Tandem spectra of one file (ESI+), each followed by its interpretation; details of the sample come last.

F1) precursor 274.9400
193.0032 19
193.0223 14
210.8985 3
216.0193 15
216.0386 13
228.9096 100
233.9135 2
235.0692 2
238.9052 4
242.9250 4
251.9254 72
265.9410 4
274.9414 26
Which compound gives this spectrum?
Likely inorganic or metal-containing ion. Confidence 0.80. Elutes at 708 s.

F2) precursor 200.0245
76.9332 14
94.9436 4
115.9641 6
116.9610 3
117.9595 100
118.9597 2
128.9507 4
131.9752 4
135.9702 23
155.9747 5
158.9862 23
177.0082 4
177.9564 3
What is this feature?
Likely inorganic or metal-containing ion. Confidence 0.80. Elutes at 709 s.

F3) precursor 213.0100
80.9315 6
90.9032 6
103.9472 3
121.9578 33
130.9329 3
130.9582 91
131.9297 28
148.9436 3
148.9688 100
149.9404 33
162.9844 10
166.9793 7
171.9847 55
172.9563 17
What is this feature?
Likely inorganic or metal-containing ion. Confidence 0.80. Elutes at 713 s.

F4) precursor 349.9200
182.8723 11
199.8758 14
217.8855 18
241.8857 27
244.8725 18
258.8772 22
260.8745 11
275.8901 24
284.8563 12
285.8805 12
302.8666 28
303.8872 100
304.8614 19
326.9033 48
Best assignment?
Likely inorganic or metal-containing ion. Confidence 0.65. Elutes at 714 s.

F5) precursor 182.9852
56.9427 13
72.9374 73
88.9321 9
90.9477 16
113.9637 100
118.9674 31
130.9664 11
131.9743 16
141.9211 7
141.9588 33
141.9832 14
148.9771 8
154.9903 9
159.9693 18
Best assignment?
Likely inorganic or metal-containing ion. Confidence 0.80. Elutes at 716 s.

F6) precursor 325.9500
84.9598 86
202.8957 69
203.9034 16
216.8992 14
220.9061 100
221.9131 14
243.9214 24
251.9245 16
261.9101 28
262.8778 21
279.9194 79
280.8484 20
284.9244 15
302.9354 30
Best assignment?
Likely inorganic or metal-containing ion. Confidence 0.80. Elutes at 716 s.

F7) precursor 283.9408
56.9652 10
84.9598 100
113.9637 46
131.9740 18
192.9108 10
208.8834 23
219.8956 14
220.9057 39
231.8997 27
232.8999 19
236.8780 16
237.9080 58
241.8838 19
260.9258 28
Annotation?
Likely inorganic or metal-containing ion. Confidence 0.80. Elutes at 727 s.

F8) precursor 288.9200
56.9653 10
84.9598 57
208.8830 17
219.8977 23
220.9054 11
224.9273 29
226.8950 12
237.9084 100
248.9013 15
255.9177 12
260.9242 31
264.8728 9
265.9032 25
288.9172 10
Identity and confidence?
Likely inorganic or metal-containing ion. Confidence 0.80. Elutes at 728 s.

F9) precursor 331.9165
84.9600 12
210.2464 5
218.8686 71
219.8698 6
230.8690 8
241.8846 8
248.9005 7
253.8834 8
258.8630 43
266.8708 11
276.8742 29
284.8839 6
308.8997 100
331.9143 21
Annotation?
Likely inorganic or metal-containing ion. Confidence 0.80. Elutes at 732 s.

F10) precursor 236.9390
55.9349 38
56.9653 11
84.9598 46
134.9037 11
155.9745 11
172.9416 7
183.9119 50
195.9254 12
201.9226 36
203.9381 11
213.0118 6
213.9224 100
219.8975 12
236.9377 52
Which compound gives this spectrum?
Likely inorganic or metal-containing ion. Confidence 0.80. Elutes at 737 s.

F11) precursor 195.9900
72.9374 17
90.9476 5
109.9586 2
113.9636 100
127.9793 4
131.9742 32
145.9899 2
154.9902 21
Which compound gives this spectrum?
Likely inorganic or metal-containing ion. Confidence 0.80. Elutes at 739 s.

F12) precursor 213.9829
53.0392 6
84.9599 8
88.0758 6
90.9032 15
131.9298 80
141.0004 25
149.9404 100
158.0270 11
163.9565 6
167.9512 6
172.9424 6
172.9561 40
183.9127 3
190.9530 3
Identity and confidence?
Likely inorganic or metal-containing ion. This scan alone may not settle the call. Confidence 0.78. Elutes at 746 s.

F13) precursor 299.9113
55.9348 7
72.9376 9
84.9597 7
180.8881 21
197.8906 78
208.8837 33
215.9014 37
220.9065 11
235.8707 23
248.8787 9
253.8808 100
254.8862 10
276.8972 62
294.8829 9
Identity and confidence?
Likely inorganic or metal-containing ion. Confidence 0.80. Elutes at 747 s.

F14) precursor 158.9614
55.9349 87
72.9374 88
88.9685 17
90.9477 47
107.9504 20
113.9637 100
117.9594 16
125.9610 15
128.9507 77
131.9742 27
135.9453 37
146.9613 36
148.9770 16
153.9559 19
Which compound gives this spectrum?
Likely inorganic or metal-containing ion. Confidence 0.80. Elutes at 748 s.

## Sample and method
Instrument: Q Exactive
This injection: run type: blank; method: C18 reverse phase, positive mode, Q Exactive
Study: ONR Primary - plasma
